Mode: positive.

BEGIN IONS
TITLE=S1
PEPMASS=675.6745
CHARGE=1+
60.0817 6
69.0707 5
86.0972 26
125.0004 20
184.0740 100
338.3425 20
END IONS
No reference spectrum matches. Formula: undetermined. Fragments with one fitting formula: 86.0972 C5H12N+, 60.0817 C3H10N+. Eluted at 213 s.

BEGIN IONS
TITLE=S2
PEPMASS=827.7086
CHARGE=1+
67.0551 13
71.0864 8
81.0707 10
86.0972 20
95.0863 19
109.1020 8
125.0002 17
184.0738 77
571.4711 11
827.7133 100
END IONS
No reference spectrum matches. Formula: undetermined. Fragments with one fitting formula: 109.1020 C8H13+, 95.0863 C7H11+, 86.0972 C5H12N+, 81.0707 C6H9+, 71.0864 C5H11+, 67.0551 C5H7+. Eluted at 325 s.

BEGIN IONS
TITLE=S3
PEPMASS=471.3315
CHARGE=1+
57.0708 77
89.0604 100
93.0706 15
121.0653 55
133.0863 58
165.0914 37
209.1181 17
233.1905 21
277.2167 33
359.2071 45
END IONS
[M+H]+ of C26H46O7, probably CC(C)(C)CC(C)(C)c1ccc(OCCOCCOCCOCCOCCOCCO)cc1. Likely class: Benzene and substituted derivatives. Estimated probability 0.76. Eluted at 182 s.
Chance of each structure for C26H46O7 [M+H]+: CC(C)(C)CC(C)(C)c1ccc(OCCOCCOCCOCCOCCOCCO)cc1, p=0.76 | something else, p=0.24
Annotated peaks: m/z 57.0708 C4H9+ from *C(C)(C)C | m/z 93.0706 C7H9+ | m/z 121.0653 C8H9O+ | m/z 165.0914 C10H13O2+ | m/z 209.1181 C12H17O3+ | m/z 233.1905 C16H25O+ from *CCOc1ccc(C(C)(C)CC(C)(C)C)cc1 | m/z 277.2167 C18H29O2+ from *CCOCCOc1ccc(C(C)(C)CC(C)(C)C)cc1 | m/z 359.2071 C18H31O7+ from *c1ccc(OCCOCCOCCOCCOCCOCCO)cc1

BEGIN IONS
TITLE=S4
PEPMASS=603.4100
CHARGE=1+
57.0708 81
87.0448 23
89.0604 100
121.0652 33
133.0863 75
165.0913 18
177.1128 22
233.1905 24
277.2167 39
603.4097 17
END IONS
Tentatively Igepal CA, CC(C)(C)CC(C)(C)c1ccc(OCCOCCOCCOCCOCCOCCOCCOCCOCCO)cc1 (C32H58O10, [M+H]+). Likely class: Benzene and substituted derivatives. Estimated probability 0.57. Eluted at 180 s.
Chance of each structure for C32H58O10 [M+H]+: Igepal CA, CC(C)(C)CC(C)(C)c1ccc(OCCOCCOCCOCCOCCOCCOCCOCCOCCO)cc1, p=0.57 | something else, p=0.43
Annotated peaks: m/z 57.0708 C4H9+ | m/z 87.0448 C4H7O2+ | m/z 89.0604 C4H9O2+ | m/z 121.0652 C8H9O+ | m/z 133.0863 C6H13O3+ | m/z 165.0913 C10H13O2+ | m/z 177.1128 C8H17O4+ | m/z 233.1905 C16H25O+ | m/z 277.2167 C18H29O2+ | m/z 603.4097 C32H59O10+ (precursor)

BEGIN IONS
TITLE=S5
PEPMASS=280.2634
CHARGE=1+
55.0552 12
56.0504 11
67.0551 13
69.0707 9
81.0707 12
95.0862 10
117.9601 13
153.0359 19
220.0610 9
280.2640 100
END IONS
Composition C18H34NO+; not identified further. Estimated probability 1.00. Eluted at 168 s.
Annotated peaks: m/z 55.0552 C4H7+ | m/z 56.0504 C3H6N+ | m/z 67.0551 C5H7+ | m/z 69.0707 C5H9+ | m/z 81.0707 C6H9+ (loss of C12H25NO) | m/z 95.0862 C7H11+ (loss of C11H23NO) | m/z 280.2640 C18H34NO+ (precursor)

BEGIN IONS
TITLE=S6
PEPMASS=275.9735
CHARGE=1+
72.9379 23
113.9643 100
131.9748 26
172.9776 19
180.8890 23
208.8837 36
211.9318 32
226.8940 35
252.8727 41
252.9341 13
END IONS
Likely inorganic or metal-containing ion. Estimated probability 0.80. Eluted at 418 s.

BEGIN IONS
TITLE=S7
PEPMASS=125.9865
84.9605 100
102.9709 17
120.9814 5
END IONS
Reads as calcium adduct ion (CaC3H4NO2+). Estimated probability 0.65. Eluted at 411 s.

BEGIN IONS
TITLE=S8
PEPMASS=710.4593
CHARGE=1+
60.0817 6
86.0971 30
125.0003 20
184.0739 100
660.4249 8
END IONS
Tentative composition C35H69NO11P+. Another ion of the same compound would help confirm this. Estimated probability 0.55. Eluted at 185 s.
Annotated peaks: m/z 60.0817 C3H10N+ | m/z 86.0971 C5H12N+ | m/z 125.0003 C2H6O4P+ | m/z 184.0739 C5H15NO4P+ | m/z 660.4249 C34H63NO9P+ (loss of CH6O2)

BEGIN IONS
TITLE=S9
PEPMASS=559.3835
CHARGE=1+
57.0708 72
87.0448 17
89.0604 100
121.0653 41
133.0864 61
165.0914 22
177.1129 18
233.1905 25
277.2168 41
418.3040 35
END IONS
Tentatively Anapoe-X-114, CC(C)(C)CC(C)(C)c1ccc(OCCOCCOCCOCCOCCOCCOCCOCCO)cc1 (C30H54O9, [M+H]+). Likely class: Benzene and substituted derivatives. Estimated probability 0.68. Eluted at 180 s.
Chance of each structure for C30H54O9 [M+H]+: Anapoe-X-114, CC(C)(C)CC(C)(C)c1ccc(OCCOCCOCCOCCOCCOCCOCCOCCO)cc1, p=0.68 | something else, p=0.32
Annotated peaks: m/z 57.0708 C4H9+ | m/z 87.0448 C4H7O2+ | m/z 89.0604 C4H9O2+ | m/z 121.0653 C8H9O+ | m/z 133.0864 C6H13O3+ | m/z 165.0914 C10H13O2+ | m/z 177.1129 C8H17O4+ | m/z 233.1905 C16H25O+ | m/z 277.2168 C18H29O2+

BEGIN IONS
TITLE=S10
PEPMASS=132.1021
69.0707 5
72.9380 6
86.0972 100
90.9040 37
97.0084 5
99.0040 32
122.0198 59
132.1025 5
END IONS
Likely formula C6H13NO2 ([M+H]+, ion C6H14NO2+). Some main peaks are unassigned, so the spectrum may be mixed. Eluted at 401 s.

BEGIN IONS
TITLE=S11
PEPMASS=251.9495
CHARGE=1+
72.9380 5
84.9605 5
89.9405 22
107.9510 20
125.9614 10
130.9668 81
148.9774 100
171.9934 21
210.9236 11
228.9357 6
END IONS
Likely inorganic or metal-containing ion. Estimated probability 0.80. Eluted at 380 s.

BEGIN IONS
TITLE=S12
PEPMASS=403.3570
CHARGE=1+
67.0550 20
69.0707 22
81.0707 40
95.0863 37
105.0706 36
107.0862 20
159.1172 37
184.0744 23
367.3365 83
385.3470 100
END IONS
Likely formula C27H46O2 ([M+H]+, ion C27H47O2+). Likely class: Steroids and steroid derivatives. Estimated probability 0.82. Eluted at 214 s.
Chance of each structure for C27H46O2 [M+H]+: CC(C)CCCC(C)C1CCC2C3CC4OC45CC(O)CCC5(C)C3CCC12C, p=0.24 | 4beta-hydroxy-cholesterol (LMST01010014), CC(C)CCCC(C)C1CCC2C3CC=C4C(O)C(O)CCC4(C)C3CCC12C, p=0.12 | 5Alpha-Cholestan-3Beta-Ol-6-One, CC(C)CCCC(C)C1CCC2C3CC(=O)C4CC(O)CCC4(C)C3CCC12C, p=0.07 | CC(C)CCCC(C)C1CC(O)C2C3=C(CCC12C)C1(C)CCC(O)CC1CC3, p=0.05 | CC(C)CCCC(C)C1CCC2C3CC(=O)C4CCC(O)CC4(C)C3CCC12C, p=0.03 | something else, p=0.49
Annotated peaks: m/z 67.0550 C5H7+ | m/z 69.0707 C5H9+ | m/z 81.0707 C6H9+ | m/z 95.0863 C7H11+ | m/z 105.0706 C8H9+ | m/z 107.0862 C8H11+ | m/z 159.1172 C12H15+ | m/z 367.3365 C27H43+ (loss of 2 H2O)

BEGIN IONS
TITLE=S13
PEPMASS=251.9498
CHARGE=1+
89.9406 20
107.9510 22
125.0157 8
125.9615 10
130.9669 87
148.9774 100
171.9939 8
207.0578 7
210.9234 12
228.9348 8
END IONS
Likely inorganic or metal-containing ion. Estimated probability 0.80. Eluted at 407 s.

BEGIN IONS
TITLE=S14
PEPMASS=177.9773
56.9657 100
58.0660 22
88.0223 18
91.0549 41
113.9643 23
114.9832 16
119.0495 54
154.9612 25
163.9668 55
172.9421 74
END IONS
Likely inorganic or metal-containing ion. Estimated probability 0.65. Eluted at 369 s.

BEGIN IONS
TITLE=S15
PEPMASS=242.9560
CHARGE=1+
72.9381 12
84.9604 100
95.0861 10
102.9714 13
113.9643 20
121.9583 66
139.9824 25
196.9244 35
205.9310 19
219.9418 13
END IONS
Likely inorganic or metal-containing ion. Estimated probability 0.65. Eluted at 367 s.

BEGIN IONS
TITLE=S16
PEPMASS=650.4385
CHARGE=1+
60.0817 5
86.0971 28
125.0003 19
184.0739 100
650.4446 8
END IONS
Likely the lipid PC 25:1;O (C33H65NO9P, [M]+). Estimated probability 0.70. Eluted at 337 s.
Annotated peaks: m/z 60.0817 C3H10N+ | m/z 86.0971 C5H12N+ | m/z 125.0003 C2H6O4P+ | m/z 184.0739 C5H15NO4P+ | m/z 650.4446 C33H65NO9P+ (precursor)

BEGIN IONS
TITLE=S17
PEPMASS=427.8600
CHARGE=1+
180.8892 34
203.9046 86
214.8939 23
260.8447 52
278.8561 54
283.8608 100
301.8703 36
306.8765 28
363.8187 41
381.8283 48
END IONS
Likely inorganic or metal-containing ion. Estimated probability 0.80. Eluted at 385 s.

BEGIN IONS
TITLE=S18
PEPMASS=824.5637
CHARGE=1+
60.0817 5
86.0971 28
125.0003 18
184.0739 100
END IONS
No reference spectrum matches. Formula: undetermined. Fragments with one fitting formula: 86.0971 C5H12N+, 60.0817 C3H10N+. Eluted at 188 s.

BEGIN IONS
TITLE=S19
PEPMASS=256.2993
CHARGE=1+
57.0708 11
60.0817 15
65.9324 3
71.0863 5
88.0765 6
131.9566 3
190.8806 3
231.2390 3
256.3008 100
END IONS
[M]+ of C17H38N; probably Trimethyltetradecylammonium, CCCCCCCCCCCCCC[N+](C)(C)C or a near isomer. A better scan would help confirm this. Estimated probability 0.83. Eluted at 252 s.
Chance of each structure for C17H38N [M]+: Trimethyltetradecylammonium, CCCCCCCCCCCCCC[N+](C)(C)C, p=0.83 | something else, p=0.17
Annotated peaks: m/z 57.0708 C4H9+ (loss of C13H29N) | m/z 60.0817 C3H10N+ (loss of C14H28) | m/z 71.0863 C5H11+ (loss of C12H27N) | m/z 256.3008 C17H38N+ (precursor)

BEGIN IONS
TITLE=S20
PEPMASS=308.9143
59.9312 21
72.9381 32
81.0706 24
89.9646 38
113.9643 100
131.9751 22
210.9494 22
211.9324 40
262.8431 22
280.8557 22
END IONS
Likely inorganic or metal-containing ion. Estimated probability 0.80. Eluted at 412 s.

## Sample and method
Source: Mus musculus
MS platform: Q Exactive Plus
Study design: Spatial metabolomics of influenza A virus infection in mice. Systematically sectioned lung tissue and plasma from infected and uninfected mice were compared by LC-MS/MS to map metabolic perturbation across lung positions.
Run details: health: healthy; method: C8 reverse phase, positive polarity, ddMS2, Q Exactive Plus; extract: methanol-water then dichloromethane-methanol; latitude and longitude as deposited: 35.19 N, 97.44 W; material: lung tissue; treatment: uninfected control
Title: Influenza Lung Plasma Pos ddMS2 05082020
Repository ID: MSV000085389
